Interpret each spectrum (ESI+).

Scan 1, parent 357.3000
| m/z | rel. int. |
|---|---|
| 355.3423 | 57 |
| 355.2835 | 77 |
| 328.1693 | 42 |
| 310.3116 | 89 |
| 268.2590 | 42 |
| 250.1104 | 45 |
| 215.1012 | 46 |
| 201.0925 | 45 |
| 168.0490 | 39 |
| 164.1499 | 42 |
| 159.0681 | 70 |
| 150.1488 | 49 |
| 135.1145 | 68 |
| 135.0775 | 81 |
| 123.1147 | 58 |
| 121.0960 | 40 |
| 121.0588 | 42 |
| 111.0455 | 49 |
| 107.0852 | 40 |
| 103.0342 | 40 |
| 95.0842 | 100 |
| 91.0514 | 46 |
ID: Ion formula probably C21H41O4+. Much of the strong signal is not assigned to this ion. RT = 8.7 min

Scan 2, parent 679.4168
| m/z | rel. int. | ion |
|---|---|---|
| 679.4179 | 100 | C39H60NaO8+ precursor |
| 660.1474 | 12 |  |
| 637.6559 | 14 |  |
| 558.1387 | 12 |  |
| 511.1628 | 12 |  |
| 383.2595 | 11 | C25H35O3+ |
| 379.2801 | 24 | C21H40NaO4+ |
| 377.2608 | 22 |  |
| 371.2159 | 12 | C21H32NaO4+ |
| 352.2166 | 13 |  |
| 351.2495 | 13 | C19H36NaO4+ |
| 343.2171 | 19 |  |
| 339.2075 | 16 |  |
| 322.2523 | 13 |  |
| 321.2427 | 14 | C20H33O3+ |
| 311.3122 | 14 |  |
| 281.1333 | 13 |  |
| 273.2240 | 12 |  |
| 219.0491 | 11 | C8H11O7+ |
| 209.1173 | 11 | C12H17O3+ |
| 184.0692 | 17 |  |
| 89.0594 | 13 |  |
ID: Tentatively CC(C)(C)c1cc(CCC(=O)OCC(CO)(CO)COC(=O)CCc2cc(C(C)(C)C)c(O)c(C(C)(C)C)c2)cc(C(C)(C)C)c1O (C39H60O8, [M+Na]+). Likely class: Benzene and substituted derivatives. This ion alone may not settle the call. Estimated probability 0.58. RT = 8.7 min

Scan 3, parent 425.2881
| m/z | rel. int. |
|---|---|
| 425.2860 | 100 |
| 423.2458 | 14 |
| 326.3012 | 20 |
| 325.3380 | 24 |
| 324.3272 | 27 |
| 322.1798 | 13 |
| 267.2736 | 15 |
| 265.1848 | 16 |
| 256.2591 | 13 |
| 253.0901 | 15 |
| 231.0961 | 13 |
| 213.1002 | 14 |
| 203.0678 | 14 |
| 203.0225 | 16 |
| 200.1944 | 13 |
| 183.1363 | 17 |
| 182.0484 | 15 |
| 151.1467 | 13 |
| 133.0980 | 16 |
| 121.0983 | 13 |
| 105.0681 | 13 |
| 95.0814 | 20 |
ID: Ion formula probably C22H42NaO6+. This ion alone may not settle the call. Much of the strong signal is not assigned to this ion. RT = 8.8 min

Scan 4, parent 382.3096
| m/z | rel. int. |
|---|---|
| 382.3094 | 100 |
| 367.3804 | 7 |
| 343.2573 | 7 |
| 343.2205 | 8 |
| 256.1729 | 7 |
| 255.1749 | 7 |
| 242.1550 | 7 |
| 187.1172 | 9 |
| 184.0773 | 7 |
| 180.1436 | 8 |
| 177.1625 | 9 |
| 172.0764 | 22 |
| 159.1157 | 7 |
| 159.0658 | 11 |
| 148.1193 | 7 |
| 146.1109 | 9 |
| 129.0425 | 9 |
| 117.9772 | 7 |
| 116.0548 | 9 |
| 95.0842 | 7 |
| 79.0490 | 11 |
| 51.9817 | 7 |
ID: Ion formula C26H40NO+; adduct and structure open. A better scan would help confirm this. RT = 8.8 min

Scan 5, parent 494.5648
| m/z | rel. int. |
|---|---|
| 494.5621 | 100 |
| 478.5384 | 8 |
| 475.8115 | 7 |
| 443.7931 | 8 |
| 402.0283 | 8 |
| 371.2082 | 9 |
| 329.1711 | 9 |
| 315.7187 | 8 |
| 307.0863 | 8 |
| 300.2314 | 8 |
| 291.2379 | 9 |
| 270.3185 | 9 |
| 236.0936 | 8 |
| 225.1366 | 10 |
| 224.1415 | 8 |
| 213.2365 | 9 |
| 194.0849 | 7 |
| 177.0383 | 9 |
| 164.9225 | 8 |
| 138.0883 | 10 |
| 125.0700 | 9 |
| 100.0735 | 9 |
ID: Ion formula probably C34H72N+. RT = 8.9 min

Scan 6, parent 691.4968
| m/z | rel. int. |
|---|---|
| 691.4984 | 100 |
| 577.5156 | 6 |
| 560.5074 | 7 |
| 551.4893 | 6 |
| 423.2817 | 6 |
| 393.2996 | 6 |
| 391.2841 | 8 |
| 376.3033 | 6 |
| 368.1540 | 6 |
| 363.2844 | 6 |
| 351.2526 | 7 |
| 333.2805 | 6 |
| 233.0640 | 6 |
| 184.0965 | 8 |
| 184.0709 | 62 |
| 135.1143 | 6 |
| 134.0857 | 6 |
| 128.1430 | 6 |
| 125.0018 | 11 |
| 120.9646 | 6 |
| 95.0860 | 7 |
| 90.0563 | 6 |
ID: Low-mass fragments fit 128.1430 C8H18N+, 95.0860 C7H11+. RT = 8.9 min

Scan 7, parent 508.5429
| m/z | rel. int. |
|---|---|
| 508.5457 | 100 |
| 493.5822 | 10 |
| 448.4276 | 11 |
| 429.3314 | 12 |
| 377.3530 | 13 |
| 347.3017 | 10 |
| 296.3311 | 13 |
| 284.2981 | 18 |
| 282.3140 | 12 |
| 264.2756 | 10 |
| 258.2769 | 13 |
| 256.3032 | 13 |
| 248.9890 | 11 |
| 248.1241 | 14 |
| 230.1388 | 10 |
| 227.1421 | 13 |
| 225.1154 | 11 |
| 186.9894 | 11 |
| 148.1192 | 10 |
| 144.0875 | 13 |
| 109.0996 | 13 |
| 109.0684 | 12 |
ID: Ion formula probably C34H70NO+. A better scan would help confirm this. RT = 9.0 min

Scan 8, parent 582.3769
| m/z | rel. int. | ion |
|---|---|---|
| 549.3550 | 12 |  |
| 497.3798 | 12 |  |
| 443.3206 | 12 |  |
| 410.3559 | 36 |  |
| 406.2407 | 12 |  |
| 398.3703 | 34 |  |
| 398.0175 | 19 |  |
| 397.3694 | 100 | C25H49O3+ |
| 349.2804 | 12 |  |
| 301.1434 | 13 | C18H21O4+ |
| 279.1873 | 12 |  |
| 264.2698 | 13 | C18H34N+ |
| 225.0743 | 12 | C11H13O5+ |
| 184.1115 | 16 | C13H14N+ |
| 184.0723 | 12 | C5H15NO4P+ |
| 173.0333 | 17 |  |
| 173.0139 | 12 |  |
| 155.0086 | 19 |  |
| 141.1230 | 11 |  |
| 113.1334 | 12 | C8H17+ |
| 104.1021 | 12 |  |
| 88.0363 | 13 |  |
ID: Ion formula probably C28H57NO9P+. Likely class: Glycerophospholipids. Estimated probability 0.57. RT = 9.1 min

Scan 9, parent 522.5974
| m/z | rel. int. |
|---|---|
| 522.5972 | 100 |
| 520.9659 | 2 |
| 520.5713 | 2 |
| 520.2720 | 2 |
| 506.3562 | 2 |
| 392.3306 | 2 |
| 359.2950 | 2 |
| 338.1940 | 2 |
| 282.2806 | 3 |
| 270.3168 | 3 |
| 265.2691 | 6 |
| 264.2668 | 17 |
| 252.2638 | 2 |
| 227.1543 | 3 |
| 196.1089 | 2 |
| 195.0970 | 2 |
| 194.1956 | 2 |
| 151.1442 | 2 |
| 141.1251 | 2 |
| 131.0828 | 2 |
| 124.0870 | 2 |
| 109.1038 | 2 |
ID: Ion formula probably C36H76N+. RT = 9.3 min

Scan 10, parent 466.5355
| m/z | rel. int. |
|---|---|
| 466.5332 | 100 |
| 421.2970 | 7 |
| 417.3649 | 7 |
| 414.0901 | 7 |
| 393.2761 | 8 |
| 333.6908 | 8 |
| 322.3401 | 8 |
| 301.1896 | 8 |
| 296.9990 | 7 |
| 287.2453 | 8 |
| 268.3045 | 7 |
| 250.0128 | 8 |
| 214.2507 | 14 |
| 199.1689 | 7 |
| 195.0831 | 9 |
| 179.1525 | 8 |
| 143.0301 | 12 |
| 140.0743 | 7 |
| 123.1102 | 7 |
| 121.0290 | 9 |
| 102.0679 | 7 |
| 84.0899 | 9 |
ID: Ion formula probably C32H68N+. RT = 9.3 min

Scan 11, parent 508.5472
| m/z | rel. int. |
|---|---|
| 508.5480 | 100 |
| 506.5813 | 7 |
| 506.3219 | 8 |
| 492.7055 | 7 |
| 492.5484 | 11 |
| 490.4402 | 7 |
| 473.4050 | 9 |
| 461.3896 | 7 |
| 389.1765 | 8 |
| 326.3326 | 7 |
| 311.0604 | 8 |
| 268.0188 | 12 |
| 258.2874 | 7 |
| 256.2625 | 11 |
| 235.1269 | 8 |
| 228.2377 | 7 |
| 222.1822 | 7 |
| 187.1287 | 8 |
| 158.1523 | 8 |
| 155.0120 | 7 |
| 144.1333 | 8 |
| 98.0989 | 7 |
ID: Ion formula probably C34H70NO+. A better scan would help confirm this. RT = 9.5 min

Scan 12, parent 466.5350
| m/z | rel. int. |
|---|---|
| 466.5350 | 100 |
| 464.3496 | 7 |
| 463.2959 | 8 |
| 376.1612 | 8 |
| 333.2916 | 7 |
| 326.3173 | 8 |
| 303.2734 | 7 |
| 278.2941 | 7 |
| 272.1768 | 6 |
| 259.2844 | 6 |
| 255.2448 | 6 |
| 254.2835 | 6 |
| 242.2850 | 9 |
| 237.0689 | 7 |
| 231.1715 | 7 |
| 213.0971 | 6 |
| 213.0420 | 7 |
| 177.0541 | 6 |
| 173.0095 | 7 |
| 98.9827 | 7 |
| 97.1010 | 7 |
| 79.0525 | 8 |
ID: Ion formula probably C32H68N+. RT = 9.8 min

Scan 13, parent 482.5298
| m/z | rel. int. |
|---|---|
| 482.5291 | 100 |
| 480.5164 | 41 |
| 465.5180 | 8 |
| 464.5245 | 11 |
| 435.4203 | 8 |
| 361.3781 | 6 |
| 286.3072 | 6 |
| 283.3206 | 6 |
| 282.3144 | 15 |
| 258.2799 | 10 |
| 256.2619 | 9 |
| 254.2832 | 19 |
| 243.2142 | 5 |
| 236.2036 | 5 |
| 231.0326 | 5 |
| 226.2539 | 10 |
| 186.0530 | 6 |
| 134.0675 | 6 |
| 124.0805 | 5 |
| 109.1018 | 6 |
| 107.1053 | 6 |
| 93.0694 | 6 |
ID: Ion formula C32H68NO+; adduct and structure open. A better scan would help confirm this. RT = 10.0 min

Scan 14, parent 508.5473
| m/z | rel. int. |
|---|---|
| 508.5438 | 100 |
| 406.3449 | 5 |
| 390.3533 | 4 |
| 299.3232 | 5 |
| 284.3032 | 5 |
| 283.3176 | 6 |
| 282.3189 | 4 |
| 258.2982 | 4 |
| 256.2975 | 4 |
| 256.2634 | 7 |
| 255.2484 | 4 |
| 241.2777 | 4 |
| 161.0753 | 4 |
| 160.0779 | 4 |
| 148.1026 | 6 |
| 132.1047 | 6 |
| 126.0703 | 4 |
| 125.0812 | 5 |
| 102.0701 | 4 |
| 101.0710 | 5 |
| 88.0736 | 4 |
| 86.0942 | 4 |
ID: Ion formula probably C34H70NO+. A better scan would help confirm this. RT = 10.0 min

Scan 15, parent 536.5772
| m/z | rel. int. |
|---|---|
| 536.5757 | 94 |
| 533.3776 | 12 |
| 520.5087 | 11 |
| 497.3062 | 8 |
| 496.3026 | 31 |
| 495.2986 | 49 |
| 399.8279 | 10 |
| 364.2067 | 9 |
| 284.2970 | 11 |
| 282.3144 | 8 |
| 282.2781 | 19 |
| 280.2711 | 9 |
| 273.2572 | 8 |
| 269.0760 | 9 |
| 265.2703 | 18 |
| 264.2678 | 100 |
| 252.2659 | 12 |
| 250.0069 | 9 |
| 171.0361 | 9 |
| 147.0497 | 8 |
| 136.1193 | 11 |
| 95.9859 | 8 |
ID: Ion formula probably C36H74NO+. A better scan would help confirm this. RT = 10.0 min

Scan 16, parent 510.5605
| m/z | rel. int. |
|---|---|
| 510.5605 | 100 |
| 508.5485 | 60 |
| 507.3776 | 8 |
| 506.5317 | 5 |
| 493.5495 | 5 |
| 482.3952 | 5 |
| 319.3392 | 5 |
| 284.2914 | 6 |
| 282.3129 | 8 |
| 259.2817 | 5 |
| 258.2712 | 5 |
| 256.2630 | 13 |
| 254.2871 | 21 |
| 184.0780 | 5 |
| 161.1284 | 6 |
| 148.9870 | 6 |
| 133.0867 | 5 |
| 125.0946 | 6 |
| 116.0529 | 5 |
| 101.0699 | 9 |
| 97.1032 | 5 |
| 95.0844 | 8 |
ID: Ion formula probably C34H72NO+. RT = 10.3 min

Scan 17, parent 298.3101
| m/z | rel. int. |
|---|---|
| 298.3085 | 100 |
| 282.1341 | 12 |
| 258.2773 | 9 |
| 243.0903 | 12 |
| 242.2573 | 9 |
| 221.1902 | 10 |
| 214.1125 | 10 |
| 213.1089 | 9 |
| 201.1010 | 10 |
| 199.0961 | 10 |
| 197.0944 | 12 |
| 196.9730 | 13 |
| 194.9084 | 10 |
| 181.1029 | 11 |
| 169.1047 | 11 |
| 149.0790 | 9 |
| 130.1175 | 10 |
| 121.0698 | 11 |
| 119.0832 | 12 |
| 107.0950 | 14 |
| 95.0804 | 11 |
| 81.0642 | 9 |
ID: Ion formula probably C19H40NO+. Much of the strong signal is not assigned to this ion. RT = 10.4 min

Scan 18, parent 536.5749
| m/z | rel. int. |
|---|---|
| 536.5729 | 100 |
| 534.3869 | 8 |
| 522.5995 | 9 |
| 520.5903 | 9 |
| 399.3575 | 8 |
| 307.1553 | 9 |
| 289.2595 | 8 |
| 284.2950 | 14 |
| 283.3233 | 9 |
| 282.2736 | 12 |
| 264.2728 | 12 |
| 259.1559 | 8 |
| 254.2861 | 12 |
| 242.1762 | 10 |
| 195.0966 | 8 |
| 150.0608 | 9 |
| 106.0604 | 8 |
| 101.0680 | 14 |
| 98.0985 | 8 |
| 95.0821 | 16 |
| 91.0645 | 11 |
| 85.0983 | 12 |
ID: Ion formula probably C36H74NO+. A better scan would help confirm this. RT = 10.6 min

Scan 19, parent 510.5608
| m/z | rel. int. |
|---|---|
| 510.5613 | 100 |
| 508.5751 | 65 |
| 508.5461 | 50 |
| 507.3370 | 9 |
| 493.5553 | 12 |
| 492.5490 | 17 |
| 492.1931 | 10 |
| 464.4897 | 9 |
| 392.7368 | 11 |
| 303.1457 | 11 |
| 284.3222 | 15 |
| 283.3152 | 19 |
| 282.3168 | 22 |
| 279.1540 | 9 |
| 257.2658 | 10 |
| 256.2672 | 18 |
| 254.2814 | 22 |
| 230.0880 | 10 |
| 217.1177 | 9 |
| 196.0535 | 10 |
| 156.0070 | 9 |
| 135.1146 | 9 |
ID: Ion formula probably C34H72NO+. RT = 10.9 min

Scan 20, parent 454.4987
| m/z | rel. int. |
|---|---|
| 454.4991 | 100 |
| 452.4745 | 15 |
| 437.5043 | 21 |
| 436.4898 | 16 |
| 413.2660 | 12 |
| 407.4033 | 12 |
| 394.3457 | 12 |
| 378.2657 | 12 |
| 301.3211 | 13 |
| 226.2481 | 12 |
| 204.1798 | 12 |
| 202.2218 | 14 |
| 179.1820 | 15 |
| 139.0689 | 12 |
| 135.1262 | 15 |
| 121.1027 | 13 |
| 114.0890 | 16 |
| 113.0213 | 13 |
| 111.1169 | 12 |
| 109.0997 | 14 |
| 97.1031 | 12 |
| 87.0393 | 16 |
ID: Ion formula probably C30H64NO+. A better scan would help confirm this. Much of the strong signal is not assigned to this ion. RT = 10.9 min

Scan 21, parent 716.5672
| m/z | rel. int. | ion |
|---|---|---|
| 699.5568 | 18 |  |
| 698.5559 | 21 | C40H76NO8+ |
| 578.5359 | 14 |  |
| 577.5236 | 40 |  |
| 575.5037 | 32 | C37H67O4+ |
| 537.5078 | 24 |  |
| 536.5018 | 32 | C34H66NO3+ |
| 520.5145 | 23 |  |
| 519.4998 | 18 |  |
| 518.4917 | 70 | C34H64NO2+ |
| 506.4924 | 26 | C33H64NO2+ |
| 282.2796 | 25 | C18H36NO+ |
| 265.2720 | 30 |  |
| 264.2681 | 100 | C18H34N+ |
| 253.2762 | 9 |  |
| 252.2730 | 16 |  |
| 205.2009 | 8 |  |
| 137.1338 | 12 |  |
| 135.1156 | 11 | C10H15+ |
| 127.0386 | 8 | C6H7O3+ |
| 109.0989 | 8 |  |
| 95.0882 | 8 |  |
ID: Ion C40H78NO9+, likely [M+H]+ of C40H77NO9; structure open. Likely class: Sphingolipids. Estimated probability 0.99. RT = 10.9 min

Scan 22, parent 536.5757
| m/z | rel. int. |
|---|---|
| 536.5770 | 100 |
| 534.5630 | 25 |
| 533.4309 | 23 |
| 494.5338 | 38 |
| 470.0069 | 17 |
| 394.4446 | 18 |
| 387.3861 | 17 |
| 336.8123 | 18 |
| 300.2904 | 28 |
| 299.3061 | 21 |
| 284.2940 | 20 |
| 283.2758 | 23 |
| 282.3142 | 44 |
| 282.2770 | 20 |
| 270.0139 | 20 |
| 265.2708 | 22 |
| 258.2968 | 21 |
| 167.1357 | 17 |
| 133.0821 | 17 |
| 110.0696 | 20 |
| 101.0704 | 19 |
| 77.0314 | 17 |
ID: Ion formula probably C36H74NO+. Much of the strong signal is not assigned to this ion. RT = 11.1 min

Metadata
Source: Pseudomonas aeruginosa
Mass spectrometer: maXis
Treatment: bicarbonate
Strain: PA14
Project: Bicarbonate and Pseudomonas 3D
